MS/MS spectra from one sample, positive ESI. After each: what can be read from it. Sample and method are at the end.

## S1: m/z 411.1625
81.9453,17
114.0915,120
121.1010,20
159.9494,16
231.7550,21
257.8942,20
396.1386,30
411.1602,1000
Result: Low-mass fragments fit 114.0915 C6H12NO+. Formula: undetermined. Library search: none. tR 2.1 min.

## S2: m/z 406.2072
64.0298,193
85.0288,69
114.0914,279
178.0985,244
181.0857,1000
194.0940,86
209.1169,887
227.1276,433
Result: Low-mass fragments fit 114.0914 C6H12NO+, 85.0288 C4H5O2+. Formula: undetermined. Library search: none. tR 2.1 min.

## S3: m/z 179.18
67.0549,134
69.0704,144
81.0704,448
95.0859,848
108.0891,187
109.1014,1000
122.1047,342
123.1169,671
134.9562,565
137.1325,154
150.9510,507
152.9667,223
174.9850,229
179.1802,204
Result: Low-mass fragments fit 137.1325 C10H17+, 123.1169 C9H15+, 109.1014 C8H13+, 95.0859 C7H11+, 81.0704 C6H9+, 69.0704 C5H9+, 67.0549 C5H7+. Formula: undetermined. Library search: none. tR 2.2 min.

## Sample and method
Organism or sample type: Euphorbiaceae
Mass spectrometer: Q-Exactive Plus
Preparation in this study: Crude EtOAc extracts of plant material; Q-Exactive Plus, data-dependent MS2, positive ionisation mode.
Setting: New Caledonia
Extract: ethyl acetate
Method: Q-Exactive Plus, ddMS2, positive mode
Material: plant crude extract
Dataset: New Caledonian Euphorbiaceae part1
MassIVE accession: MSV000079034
